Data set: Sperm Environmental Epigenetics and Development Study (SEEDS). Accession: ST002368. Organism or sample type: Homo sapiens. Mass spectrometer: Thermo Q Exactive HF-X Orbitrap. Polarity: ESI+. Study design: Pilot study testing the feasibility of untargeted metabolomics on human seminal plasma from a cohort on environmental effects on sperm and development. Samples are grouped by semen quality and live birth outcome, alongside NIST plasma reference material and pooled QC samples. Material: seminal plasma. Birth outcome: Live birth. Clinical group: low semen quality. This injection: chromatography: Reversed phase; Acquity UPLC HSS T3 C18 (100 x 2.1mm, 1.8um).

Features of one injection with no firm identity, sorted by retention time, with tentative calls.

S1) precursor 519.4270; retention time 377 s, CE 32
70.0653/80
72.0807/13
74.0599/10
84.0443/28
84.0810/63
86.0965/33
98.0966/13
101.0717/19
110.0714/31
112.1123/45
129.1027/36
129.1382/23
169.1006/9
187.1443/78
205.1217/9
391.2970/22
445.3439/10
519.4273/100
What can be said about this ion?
Formula candidates: C30H55N4O3+, score 0.55. If right, neutral C30H54N4O3, [M+H]+. Assuming C30H55N4O3+: fragments: 187.1443 C9H19N2O2+, 112.1123 C7H14N+, 84.0810 C5H10N+, 70.0653 C4H8N+. The spectrum may be mixed.

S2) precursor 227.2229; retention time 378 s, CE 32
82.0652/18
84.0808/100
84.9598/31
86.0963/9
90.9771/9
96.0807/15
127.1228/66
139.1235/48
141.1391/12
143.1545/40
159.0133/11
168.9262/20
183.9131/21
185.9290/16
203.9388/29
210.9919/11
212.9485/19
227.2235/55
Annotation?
Assigned ions: 127.1228 C7H15N2+, 84.0808 C5H10N+. Best ion formula, uncertain: C12H27N4+. The spectrum may be mixed.
Possible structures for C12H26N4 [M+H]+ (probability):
  1,5,9,13-tetrazacyclohexadec-13-ene, C1=NCCCNCCCNCCCNCC1 (0.24)
  1,5,8,12-tetrazabicyclo[10.2.2]hexadecane, C1CNCCNCCCN2CCN(C1)CC2 (0.10)
  1,4,8,11-tetrazabicyclo[6.6.2]hexadecane, C1CNCCN2CCCNCCN(C1)CC2 (0.06)
  none of these (0.60)

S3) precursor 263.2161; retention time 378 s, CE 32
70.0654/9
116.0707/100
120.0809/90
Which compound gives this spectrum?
Unassigned. The spectrum may be mixed.

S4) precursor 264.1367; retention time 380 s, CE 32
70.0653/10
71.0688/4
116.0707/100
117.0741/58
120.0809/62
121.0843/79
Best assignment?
Small ions: 120.0809 C8H10N+, 116.0707 C5H10NO2+, 70.0653 C4H8N+. Commonly read as 120.0809 (phenylalanine immonium), though other structures fit. The spectrum may be mixed.

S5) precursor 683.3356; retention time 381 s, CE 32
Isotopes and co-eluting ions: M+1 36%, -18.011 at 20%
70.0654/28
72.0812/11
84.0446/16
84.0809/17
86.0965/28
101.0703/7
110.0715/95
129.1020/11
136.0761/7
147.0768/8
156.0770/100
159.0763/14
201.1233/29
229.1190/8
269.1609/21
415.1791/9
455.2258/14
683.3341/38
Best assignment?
C29H47N8O11+; most likely C29H46N8O11 as [M+H]+. No structure assigned. This scan alone may not settle the call.

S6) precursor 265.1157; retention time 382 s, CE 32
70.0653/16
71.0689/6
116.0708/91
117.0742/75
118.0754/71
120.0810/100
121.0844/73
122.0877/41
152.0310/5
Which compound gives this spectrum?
Fragments: 152.0310 C5H7NNaO3+, 120.0810 C8H10N+, 116.0708 C5H10NO2+, 70.0653 C4H8N+. Best ion formula, uncertain: C11H18N2NaO4+. The spectrum may be mixed.

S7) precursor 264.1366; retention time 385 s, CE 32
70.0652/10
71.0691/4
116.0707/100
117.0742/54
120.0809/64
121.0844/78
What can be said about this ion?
Small ions: 120.0809 C8H10N+, 116.0707 C5H10NO2+, 70.0652 C4H8N+. Commonly read as 120.0809 (phenylalanine immonium), though other structures fit. The spectrum may be mixed.

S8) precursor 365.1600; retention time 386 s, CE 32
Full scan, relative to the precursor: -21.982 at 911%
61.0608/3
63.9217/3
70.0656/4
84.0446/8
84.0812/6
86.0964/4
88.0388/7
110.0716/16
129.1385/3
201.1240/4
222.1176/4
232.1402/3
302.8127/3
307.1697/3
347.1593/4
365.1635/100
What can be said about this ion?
Small ions: 110.0716 C5H8N3+, 88.0388 C3H6NO2+, 86.0964 C5H12N+, 84.0812 C5H10N+, 84.0446 C4H6NO+. Commonly read as 110.0716 (histidine immonium), 86.0964 (leucine or isoleucine immonium), 84.0812 (lysine or pipecolate immonium), though other structures fit.

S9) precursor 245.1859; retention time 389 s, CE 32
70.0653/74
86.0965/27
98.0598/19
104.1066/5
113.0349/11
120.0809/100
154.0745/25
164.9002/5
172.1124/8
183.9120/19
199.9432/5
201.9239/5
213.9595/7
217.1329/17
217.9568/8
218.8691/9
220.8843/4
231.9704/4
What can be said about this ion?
Best ion formula, uncertain: C12H25N2O3+. This scan alone may not settle the call. The spectrum may be mixed.

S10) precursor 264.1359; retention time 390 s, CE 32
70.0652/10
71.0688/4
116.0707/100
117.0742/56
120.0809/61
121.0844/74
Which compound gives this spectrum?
Small ions: 120.0809 C8H10N+, 116.0707 C5H10NO2+, 70.0652 C4H8N+. Commonly read as 120.0809 (phenylalanine immonium), though other structures fit. The spectrum may be mixed.

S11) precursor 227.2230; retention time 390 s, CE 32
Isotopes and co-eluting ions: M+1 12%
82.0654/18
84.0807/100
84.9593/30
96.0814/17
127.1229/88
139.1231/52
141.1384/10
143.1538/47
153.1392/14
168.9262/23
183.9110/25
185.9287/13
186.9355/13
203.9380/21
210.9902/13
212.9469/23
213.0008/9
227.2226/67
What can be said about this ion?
Fragment formulas: 143.1538 C8H19N2+, 139.1231 C8H15N2+, 127.1229 C7H15N2+, 96.0814 C6H10N+, 84.0807 C5H10N+, 82.0654 C5H8N+. Best ion formula, uncertain: C12H27N4+.
Possible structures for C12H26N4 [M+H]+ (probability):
  1,5,9,13-tetrazacyclohexadec-13-ene, C1=NCCCNCCCNCCCNCC1 (0.24)
  1,5,8,12-tetrazabicyclo[10.2.2]hexadecane, C1CNCCNCCCN2CCN(C1)CC2 (0.10)
  1,4,8,11-tetrazabicyclo[6.6.2]hexadecane, C1CNCCN2CCCNCCN(C1)CC2 (0.06)
  none of these (0.60)

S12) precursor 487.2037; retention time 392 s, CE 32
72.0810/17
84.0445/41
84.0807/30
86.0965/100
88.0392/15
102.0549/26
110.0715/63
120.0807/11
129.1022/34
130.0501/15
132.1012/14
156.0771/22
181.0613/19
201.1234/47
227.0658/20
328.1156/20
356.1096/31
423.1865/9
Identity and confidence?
C20H31N4O10+; most likely C20H30N4O10 as [M+H]+. No structure assigned. This scan alone may not settle the call. The spectrum may be mixed.

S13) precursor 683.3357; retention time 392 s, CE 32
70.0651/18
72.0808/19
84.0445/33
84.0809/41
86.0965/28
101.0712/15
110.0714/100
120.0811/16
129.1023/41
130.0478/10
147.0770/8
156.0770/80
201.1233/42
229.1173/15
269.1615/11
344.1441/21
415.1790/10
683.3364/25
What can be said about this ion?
C29H47N8O11+; most likely C29H46N8O11 as [M+H]+. No structure assigned. This scan alone may not settle the call. The spectrum may be mixed.

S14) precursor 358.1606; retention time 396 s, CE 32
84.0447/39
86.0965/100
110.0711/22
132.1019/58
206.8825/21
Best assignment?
Main product ions: 132.1019 C6H14NO2+, 86.0965 C5H12N+. Best ion formula, uncertain: C15H24N3O7+.

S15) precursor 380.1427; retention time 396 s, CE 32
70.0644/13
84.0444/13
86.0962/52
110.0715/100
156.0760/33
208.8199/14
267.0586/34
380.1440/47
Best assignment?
C15H23N3NaO7+; most likely C15H23N3O7 as [M+Na]+. No structure assigned. This scan alone may not settle the call. The spectrum may be mixed.
Possible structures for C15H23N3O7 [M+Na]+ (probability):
  CCC(C)C(NC(=O)C(CC(=O)O)NC(=O)C1CCC(=O)N1)C(=O)O (in silico) (0.09)
  CC(C)CC(NC(=O)C(CC(=O)O)NC(=O)C1CCC(=O)N1)C(=O)O (in silico) (0.08)
  none of these (0.83)
